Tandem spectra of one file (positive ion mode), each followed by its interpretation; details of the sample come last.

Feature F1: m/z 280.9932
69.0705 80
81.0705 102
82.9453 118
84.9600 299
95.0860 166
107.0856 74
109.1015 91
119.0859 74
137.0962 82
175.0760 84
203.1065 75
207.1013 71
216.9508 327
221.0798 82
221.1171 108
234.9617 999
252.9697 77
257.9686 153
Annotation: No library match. Formula: undetermined. By mass alone: 69.0705 C5H9+. Elutes at 3.2 min.

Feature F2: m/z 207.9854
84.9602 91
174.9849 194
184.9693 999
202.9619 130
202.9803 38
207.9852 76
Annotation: Reads as inorganic or metal-containing ion. Elutes at 3.2 min.

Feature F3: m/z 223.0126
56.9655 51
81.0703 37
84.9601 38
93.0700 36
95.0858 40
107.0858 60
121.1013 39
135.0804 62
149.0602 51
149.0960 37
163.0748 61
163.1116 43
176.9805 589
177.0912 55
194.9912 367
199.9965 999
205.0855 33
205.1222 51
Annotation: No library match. Formula: undetermined. Elutes at 3.3 min.

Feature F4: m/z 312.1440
74.0242 240 C2H4NO2+
80.0500 107 C5H6N+
88.0398 108 C3H6NO2+
95.0859 206 C7H11+
126.0550 93 C6H8NO2+ (C9H14O4 lost)
133.1012 72 C10H13+ (C5H9NO6 lost)
161.0961 209 C11H13O+ (C4H9NO5 lost)
175.1115 106 C12H15O+ (C3H7NO5 lost)
191.1071 75 C12H15O2+ (C3H7NO4 lost)
193.1223 226 C12H17O2+ (C3H5NO4 lost)
202.1228 129 C13H16NO+ (C2H6O5 lost)
203.1069 113 C13H15O2+ (C2H7NO4 lost)
220.1332 178 C13H18NO2+ (C2H4O4 lost)
248.1281 243 C14H18NO3+ (CH2O2 + H2O lost)
266.1385 975 C14H20NO4+ (CH2O2 lost)
288.9275 313
294.1343 85 C15H20NO5+ (H2O lost)
312.1440 999 precursor
Annotation: [M+H]+ of C15H21NO6; best candidate, uncertain: Domoic acid, CC(=CC=CC(C)C(=O)O)C1CNC(C(=O)O)C1CC(=O)O. Likely class: Carboxylic acids and derivatives. Elutes at 3.4 min.
Possible structures for C15H21NO6 [M+H]+ (probability): Domoic acid, CC(=CC=CC(C)C(=O)O)C1CNC(C(=O)O)C1CC(=O)O (55%); something else (45%)

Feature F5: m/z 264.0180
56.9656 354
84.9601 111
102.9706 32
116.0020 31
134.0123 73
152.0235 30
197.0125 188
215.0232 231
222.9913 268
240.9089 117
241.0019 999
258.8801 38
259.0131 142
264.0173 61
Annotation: Probably not a sample metabolite as such: calcium adduct ion, CaC10H10NO5+. Elutes at 3.3 min.

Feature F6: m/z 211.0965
81.0704 408 C6H9+ (C5H6O4 lost)
84.9602 999
95.0495 261 C6H7O+ (C5H8O3 lost)
95.0861 432 C7H11+ (C4H4O4 lost)
105.0705 267 C8H9+ (C3H6O4 lost)
107.0857 244 C8H11+ (C3H4O4 lost)
109.0652 263 C7H9O+ (C4H6O3 lost)
109.1017 361 C8H13+ (C3H2O4 lost)
119.0859 253 C9H11+ (C2H4O4 lost)
123.0807 353 C8H11O+ (C3H4O3 lost)
133.1009 338 C10H13+ (CH2O4 lost)
137.0963 270 C9H13O+ (C2H2O3 lost)
147.1171 266
151.0754 657 C9H11O2+ (C2H4O2 lost)
151.1117 354
165.0906 417 C10H13O2+ (CH2O2 lost)
193.0862 253 C11H13O3+ (H2O lost)
211.0937 480
Annotation: Likely formula C11H14O4 ([M+H]+, ion C11H15O4+). Elutes at 3.2 min.

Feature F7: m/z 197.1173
81.0704 181 C6H9+ (C5H8O3 lost)
93.0703 161 C7H9+ (C4H8O3 lost)
95.0495 125 C6H7O+ (C5H10O2 lost)
95.0859 226 C7H11+ (C4H6O3 lost)
107.0859 380 C8H11+ (C3H6O3 lost)
109.0650 175 C7H9O+ (C4H8O2 lost)
109.1015 194 C8H13+ (C3H4O3 lost)
119.0858 172 C9H11+ (C2H6O3 lost)
123.0806 192 C8H11O+ (C3H6O2 lost)
133.1012 450 C10H13+ (CH2O2 + H2O lost)
135.1169 509 C10H15+ (CH2O3 lost)
137.0599 269 C8H9O2+ (C3H8O lost)
137.0960 318 C9H13O+ (C2H4O2 lost)
151.0754 162 C9H11O2+ (C2H6O lost)
151.1118 172 C10H15O+ (CH2O2 lost)
161.0962 321 C11H13O+ (2 H2O lost)
179.1066 999 C11H15O2+ (H2O lost)
197.1165 808 precursor
Annotation: [M+H]+ of C11H16O3, probably Loliolide, CC1(C)CC(O)CC2(C)OC(=O)C=C12. Likely class: Benzofurans. Elutes at 3.1 min.
Possible structures for C11H16O3 [M+H]+ (probability): Loliolide, CC1(C)CC(O)CC2(C)OC(=O)C=C12 (82%); something else (18%)

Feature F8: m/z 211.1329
67.0550 232 C5H7+ (C7H12O3 lost)
81.0704 479 C6H9+ (C6H10O3 lost)
84.9602 999
95.0495 368 C6H7O+ (C6H12O2 lost)
95.0859 488 C7H11+ (C5H8O3 lost)
105.0702 293 C8H9+ (C4H10O3 lost)
109.0649 270 C7H9O+ (C5H10O2 lost)
109.1013 316 C8H13+ (C4H6O3 lost)
123.0805 343 C8H11O+ (C4H8O2 lost)
133.1012 283 C10H13+ (C2H6O3 lost)
137.0963 256 C9H13O+ (C3H6O2 lost)
147.1169 289 C11H15+ (CH2O2 + H2O lost)
151.0753 586 C9H11O2+ (C3H8O lost)
151.1118 349 C10H15O+ (C2H4O2 lost)
165.0905 334 C10H13O2+ (C2H6O lost)
179.1060 279
193.0860 245
211.1325 279 precursor
Annotation: Likely formula C12H18O3 ([M+H]+, ion C12H19O3+). Elutes at 2.8 min.

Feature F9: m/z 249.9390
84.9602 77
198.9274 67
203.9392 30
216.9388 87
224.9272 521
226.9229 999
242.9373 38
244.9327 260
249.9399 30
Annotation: Reads as inorganic or metal-containing ion. Elutes at 2.3 min.

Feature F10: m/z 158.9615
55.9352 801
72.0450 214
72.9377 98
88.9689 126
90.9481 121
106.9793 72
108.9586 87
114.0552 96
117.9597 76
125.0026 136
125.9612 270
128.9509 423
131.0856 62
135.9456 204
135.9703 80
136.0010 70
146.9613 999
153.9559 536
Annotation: Probably not a sample metabolite as such: iron adduct ion, FeC3H5NO3+. Elutes at 2.4 min.

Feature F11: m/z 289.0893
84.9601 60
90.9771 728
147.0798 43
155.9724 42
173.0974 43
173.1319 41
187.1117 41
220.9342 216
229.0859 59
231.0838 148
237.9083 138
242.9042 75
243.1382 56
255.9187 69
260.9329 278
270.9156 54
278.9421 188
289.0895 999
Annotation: Best ion formula, uncertain: C10H18NaO8+. This spectrum alone may not be enough to confirm it. Elutes at 2.7 min.

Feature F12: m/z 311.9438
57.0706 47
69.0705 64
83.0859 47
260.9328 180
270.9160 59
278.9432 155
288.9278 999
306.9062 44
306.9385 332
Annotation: Reads as inorganic or metal-containing ion. Elutes at 2.4 min.

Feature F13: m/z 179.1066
81.0704 169 C6H9+ (C5H6O2 lost)
91.0546 218 C7H7+ (C4H8O2 lost)
95.0858 238 C7H11+ (C4H4O2 lost)
105.0702 384 C8H9+ (C3H6O2 lost)
107.0858 231 C8H11+ (C3H4O2 lost)
109.0650 200 C7H9O+ (C4H6O lost)
119.0858 393 C9H11+ (C2H4O2 lost)
132.9588 202
133.0649 237 C9H9O+ (C2H6O lost)
133.1012 638 C10H13+ (CH2O2 lost)
137.0600 238 C8H9O2+ (C3H6 lost)
137.0961 217 C9H13O+ (C2H2O lost)
151.0757 276 C9H11O2+ (C2H4 lost)
151.1116 266 C10H15O+ (CO lost)
155.9746 999
161.0598 298
161.0960 440 C11H13O+ (H2O lost)
179.1061 945 precursor
Annotation: Composition C11H15O2+; not identified further. Elutes at 3.0 min.

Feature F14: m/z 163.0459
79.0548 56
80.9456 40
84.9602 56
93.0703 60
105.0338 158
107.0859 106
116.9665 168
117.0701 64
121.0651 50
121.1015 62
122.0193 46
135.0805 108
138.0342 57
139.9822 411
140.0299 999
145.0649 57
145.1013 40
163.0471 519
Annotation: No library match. Formula: undetermined. By mass alone: 117.0701 C9H9+. Elutes at 2.3 min.

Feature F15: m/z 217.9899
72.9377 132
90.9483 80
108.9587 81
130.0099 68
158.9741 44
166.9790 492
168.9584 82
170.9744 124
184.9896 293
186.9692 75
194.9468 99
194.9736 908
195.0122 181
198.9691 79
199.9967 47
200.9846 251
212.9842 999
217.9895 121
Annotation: Reads as inorganic or metal-containing ion. Elutes at 3.3 min.

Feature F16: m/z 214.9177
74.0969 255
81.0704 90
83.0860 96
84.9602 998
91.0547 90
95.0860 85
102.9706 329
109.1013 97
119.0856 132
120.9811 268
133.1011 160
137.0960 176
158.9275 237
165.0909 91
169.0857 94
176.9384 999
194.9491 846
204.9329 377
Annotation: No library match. Formula: undetermined. Elutes at 2.8 min.

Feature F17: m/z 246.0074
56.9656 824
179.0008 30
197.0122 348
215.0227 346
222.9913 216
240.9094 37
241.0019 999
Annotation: Probably not a sample metabolite as such: calcium adduct ion, CaC10H8NO4+. Elutes at 3.3 min.

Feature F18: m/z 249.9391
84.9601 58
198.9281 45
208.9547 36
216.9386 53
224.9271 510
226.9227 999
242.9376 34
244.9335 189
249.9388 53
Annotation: Reads as inorganic or metal-containing ion. Elutes at 3.1 min.

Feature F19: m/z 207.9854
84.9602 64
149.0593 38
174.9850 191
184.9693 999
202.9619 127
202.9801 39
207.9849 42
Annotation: Reads as inorganic or metal-containing ion. Elutes at 2.5 min.

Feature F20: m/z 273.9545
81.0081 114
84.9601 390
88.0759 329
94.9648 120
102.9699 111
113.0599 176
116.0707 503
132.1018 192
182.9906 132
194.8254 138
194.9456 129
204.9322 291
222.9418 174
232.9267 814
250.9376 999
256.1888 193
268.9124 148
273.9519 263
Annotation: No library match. Formula: undetermined. Elutes at 2.9 min.

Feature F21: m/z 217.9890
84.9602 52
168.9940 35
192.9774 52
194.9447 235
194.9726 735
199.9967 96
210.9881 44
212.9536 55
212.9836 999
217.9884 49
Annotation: Reads as inorganic or metal-containing ion. Elutes at 2.9 min.

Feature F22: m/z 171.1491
55.0550 74 C4H7+ (C5H12N2O lost)
72.0450 617 C3H6NO+ (C6H13N lost)
83.0860 180 C6H11+ (C3H8N2O lost)
88.9530 221
89.0714 890 C3H9N2O+ (C6H10 lost)
97.0080 190
97.0651 45 C6H9O+ (C3H10N2 lost)
106.9635 75
111.0444 79
120.0239 89
124.9739 75
125.0961 46 C8H13O+ (CH6N2 lost)
130.0082 42
147.9451 43
148.0181 316
153.0911 44
166.0381 52
171.1494 999 precursor
Annotation: [M+H]+ of C9H18N2O; best candidate, uncertain: 3-Cyclohexyl-1,1-dimethylurea, CN(C)C(=O)NC1CCCCC1. Elutes at 3.5 min.
Possible structures for C9H18N2O [M+H]+ (probability): 3-Cyclohexyl-1,1-dimethylurea, CN(C)C(=O)NC1CCCCC1 (50%); something else (50%)

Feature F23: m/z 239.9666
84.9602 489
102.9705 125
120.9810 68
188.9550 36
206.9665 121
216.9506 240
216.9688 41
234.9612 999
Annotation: Reads as inorganic or metal-containing ion. Elutes at 3.1 min.

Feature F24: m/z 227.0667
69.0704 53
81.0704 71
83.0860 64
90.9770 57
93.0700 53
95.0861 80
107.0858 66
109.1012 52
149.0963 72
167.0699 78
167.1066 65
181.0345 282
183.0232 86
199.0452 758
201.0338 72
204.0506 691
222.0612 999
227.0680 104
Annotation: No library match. Formula: undetermined. By mass alone: 107.0858 C8H11+, 93.0700 C7H9+, 83.0860 C6H11+, 81.0704 C6H9+, 69.0704 C5H9+. Elutes at 3.3 min.

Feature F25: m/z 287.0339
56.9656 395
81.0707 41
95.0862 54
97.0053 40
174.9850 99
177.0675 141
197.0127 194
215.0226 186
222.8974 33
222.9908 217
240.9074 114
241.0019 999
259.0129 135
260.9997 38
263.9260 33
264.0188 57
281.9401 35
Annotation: Reads as metal adduct ion. Elutes at 3.3 min.

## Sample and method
Method: laboratory 7
Run type: blank
Study: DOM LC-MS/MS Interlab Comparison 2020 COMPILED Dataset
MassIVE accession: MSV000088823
